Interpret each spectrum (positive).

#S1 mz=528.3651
mass_to_charge:84.045; relInt:0.11; ion:C4H6NO+ | mass_to_charge:102.055; relInt:0.20; ion:C4H8NO2+ | mass_to_charge:115.087; relInt:1.00; ion:C5H11N2O+ | mass_to_charge:226.119; relInt:0.04; ion:C10H16N3O3+ | mass_to_charge:368.280; relInt:0.09; ion:C21H38NO4+ (C6H12N2O3 lost) | mass_to_charge:396.274; relInt:0.16; ion:C22H38NO5+ (C5H12N2O2 lost)
Likely formula C27H49N3O7 ([M+H]+, ion C27H50N3O7+). Likely class: Carboxylic acids and derivatives. (p = 0.89). Observed at 4.0 min.

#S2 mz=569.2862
mass_to_charge:91.054; relInt:0.10; ion:C7H7+ | mass_to_charge:103.054; relInt:0.06; ion:C8H7+ | mass_to_charge:117.070; relInt:0.31; ion:C9H9+ | mass_to_charge:118.065; relInt:0.82; ion:C8H8N+ | mass_to_charge:119.050; relInt:0.07; ion:C8H7O+ | mass_to_charge:120.081; relInt:0.14; ion:C8H10N+ | mass_to_charge:131.085; relInt:0.05; ion:C10H11+ | mass_to_charge:141.070; relInt:0.13; ion:C11H9+ | mass_to_charge:146.060; relInt:0.13; ion:C9H8NO+ | mass_to_charge:156.081; relInt:0.51; ion:C11H10N+ | mass_to_charge:158.097; relInt:0.66; ion:C11H12N+ | mass_to_charge:159.080; relInt:0.07; ion:C11H11O+ | mass_to_charge:160.076; relInt:0.13; ion:C10H10NO+ | mass_to_charge:164.071; relInt:0.21; ion:C9H10NO2+ | mass_to_charge:174.091; relInt:0.20; ion:C11H12NO+ | mass_to_charge:184.076; relInt:0.12; ion:C12H10NO+ | mass_to_charge:185.060; relInt:0.16; ion:C12H9O2+ | mass_to_charge:188.071; relInt:1.00; ion:C11H10NO2+ | mass_to_charge:202.086; relInt:0.74; ion:C12H12NO2+ | mass_to_charge:203.070; relInt:0.79; ion:C12H11O3+ | mass_to_charge:206.081; relInt:0.51; ion:C11H12NO3+ | mass_to_charge:246.127; relInt:0.04; ion:C18H16N+ | mass_to_charge:258.129; relInt:0.05; ion:C19H16N+ | mass_to_charge:264.140; relInt:0.04 | mass_to_charge:286.123; relInt:0.09; ion:C20H16NO+ | mass_to_charge:390.134; relInt:0.08 | mass_to_charge:407.161; relInt:0.34; ion:C23H23N2O5+ (C8H18O3 lost) | mass_to_charge:425.171; relInt:0.24; ion:C23H25N2O6+ (C8H16O2 lost)
Likely formula C31H40N2O8 ([M+H]+, ion C31H41N2O8+). (p = 0.77). Observed at 4.3 min.

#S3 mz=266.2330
mass_to_charge:97.101; relInt:0.07; ion:C7H13+ (C6H19NO4 lost) | mass_to_charge:101.096; relInt:0.06; ion:C6H13O+ (C7H19NO3 lost) | mass_to_charge:115.112; relInt:1.00; ion:C7H15O+ (C6H17NO3 lost) | mass_to_charge:117.091; relInt:0.42; ion:C6H13O2+ (C7H19NO2 lost) | mass_to_charge:173.154; relInt:0.87; ion:C10H21O2+ (C3H11NO2 lost) | mass_to_charge:249.206; relInt:0.50; ion:C13H29O4+ (NH3 lost)
Likely Tri(propylene glycol) butyl ether, CCCCOCC(C)OCC(C)OCC(C)O (C13H28O4, [M+NH4]+). Likely class: Organooxygen compounds. (p = 0.71). Observed at 3.9 min.
Ranked candidates for C13H28O4 [M+NH4]+: Tri(propylene glycol) butyl ether, CCCCOCC(C)OCC(C)OCC(C)O 0.71 | 3-[3-(3-butoxypropoxy)propoxy]propan-1-ol, CCCCOCCCOCCCOCCCO 0.08 | something else 0.21

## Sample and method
Source: Bacillus subtilis
Acquired on: Q Exactive
Study: Bacillus-Fungus interaction IV
